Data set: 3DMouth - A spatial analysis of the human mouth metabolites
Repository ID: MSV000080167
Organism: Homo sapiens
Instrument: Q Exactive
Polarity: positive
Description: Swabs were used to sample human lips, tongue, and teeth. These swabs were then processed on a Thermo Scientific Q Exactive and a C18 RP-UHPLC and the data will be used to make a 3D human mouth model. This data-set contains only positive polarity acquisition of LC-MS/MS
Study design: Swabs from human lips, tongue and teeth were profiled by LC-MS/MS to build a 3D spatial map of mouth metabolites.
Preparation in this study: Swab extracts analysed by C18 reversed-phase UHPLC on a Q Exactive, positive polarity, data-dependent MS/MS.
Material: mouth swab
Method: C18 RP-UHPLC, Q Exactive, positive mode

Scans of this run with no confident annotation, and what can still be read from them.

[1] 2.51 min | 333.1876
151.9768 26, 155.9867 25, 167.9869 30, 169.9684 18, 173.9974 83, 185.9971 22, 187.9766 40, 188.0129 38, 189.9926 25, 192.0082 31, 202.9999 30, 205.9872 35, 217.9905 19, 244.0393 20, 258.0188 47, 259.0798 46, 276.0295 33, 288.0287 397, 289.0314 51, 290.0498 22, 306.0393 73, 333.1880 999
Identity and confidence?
Tentative composition C14H30NaO7+. This ion alone may not settle the call.

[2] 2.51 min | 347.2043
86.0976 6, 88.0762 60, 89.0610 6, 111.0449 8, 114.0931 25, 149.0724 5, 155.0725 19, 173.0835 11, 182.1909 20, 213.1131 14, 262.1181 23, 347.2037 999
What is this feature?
By mass alone: 111.0449 C6H7O2+, 88.0762 C4H10NO+, 86.0976 C5H12N+. Formula: undetermined. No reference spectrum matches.

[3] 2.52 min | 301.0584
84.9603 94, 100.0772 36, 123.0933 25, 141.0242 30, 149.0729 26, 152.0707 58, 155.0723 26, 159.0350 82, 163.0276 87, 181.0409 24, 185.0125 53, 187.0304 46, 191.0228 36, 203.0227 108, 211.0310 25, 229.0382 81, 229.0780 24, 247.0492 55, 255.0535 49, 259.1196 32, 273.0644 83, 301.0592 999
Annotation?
Reads as metal adduct ion. Confidence 0.79.

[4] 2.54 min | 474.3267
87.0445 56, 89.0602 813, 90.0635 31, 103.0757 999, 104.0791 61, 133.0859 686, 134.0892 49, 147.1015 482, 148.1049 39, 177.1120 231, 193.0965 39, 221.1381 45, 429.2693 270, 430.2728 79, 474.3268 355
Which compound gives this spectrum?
Mass differences fit C2H7N to 429.2693. Likely formula C21H44O10 ([M+NH4]+, ion C21H48NO10+). Likely class: Organooxygen compounds. A better scan would help confirm this. Confidence 0.91.

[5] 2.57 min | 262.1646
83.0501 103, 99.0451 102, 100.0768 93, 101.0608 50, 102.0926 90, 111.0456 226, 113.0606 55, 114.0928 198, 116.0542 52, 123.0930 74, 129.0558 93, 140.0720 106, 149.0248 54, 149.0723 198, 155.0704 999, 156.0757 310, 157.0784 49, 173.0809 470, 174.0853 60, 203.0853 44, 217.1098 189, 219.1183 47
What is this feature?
Tentative composition C12H24NO5+. A better scan would help confirm this. Some main peaks are unassigned, so the spectrum may be mixed.

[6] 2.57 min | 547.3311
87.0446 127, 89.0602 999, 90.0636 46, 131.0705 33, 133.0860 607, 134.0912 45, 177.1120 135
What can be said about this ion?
Assigned ions: 177.1120 C8H17O4+, 89.0602 C4H9O2+, 87.0446 C4H7O2+. [M+H]+ of C24H50O13, probably dodecaethylene glycol, OCCOCCOCCOCCOCCOCCOCCOCCOCCOCCOCCOCCO. Confidence 0.84.
Chance of each structure for C24H50O13 [M+H]+: dodecaethylene glycol, OCCOCCOCCOCCOCCOCCOCCOCCOCCOCCOCCOCCO (84%); not listed (16%)

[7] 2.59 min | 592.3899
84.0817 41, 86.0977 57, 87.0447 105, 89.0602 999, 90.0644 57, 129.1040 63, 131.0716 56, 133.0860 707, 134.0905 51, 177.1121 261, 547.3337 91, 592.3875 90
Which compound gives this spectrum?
Assigned ions: 547.3337 C24H51O13+, 177.1121 C8H17O4+, 131.0716 C6H11O3+, 89.0602 C4H9O2+, 87.0447 C4H7O2+. Likely formula C26H54O13 ([M+NH4]+, ion C26H58NO13+). Likely class: Organooxygen compounds. Confidence 0.76.
Chance of each structure for C26H54O13 [M+NH4]+: CCOCCOCCOCCOCCOCCOCCOCCOCCOCCOCCOCCOCCO (43%); OCCOCCOCCOCCOCCOCCCCOCCOCCOCCOCCOCCOCCO (5%); not listed (52%)

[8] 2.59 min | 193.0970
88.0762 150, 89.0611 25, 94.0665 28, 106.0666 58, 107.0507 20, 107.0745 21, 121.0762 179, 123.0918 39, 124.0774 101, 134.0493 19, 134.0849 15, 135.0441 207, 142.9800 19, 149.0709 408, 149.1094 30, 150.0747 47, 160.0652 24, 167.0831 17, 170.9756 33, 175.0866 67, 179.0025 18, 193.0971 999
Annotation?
Mass differences fit H2O to 175.0866. Likely formula C10H12N2O2 ([M+H]+, ion C10H13N2O2+). A better scan would help confirm this. Confidence 0.72.
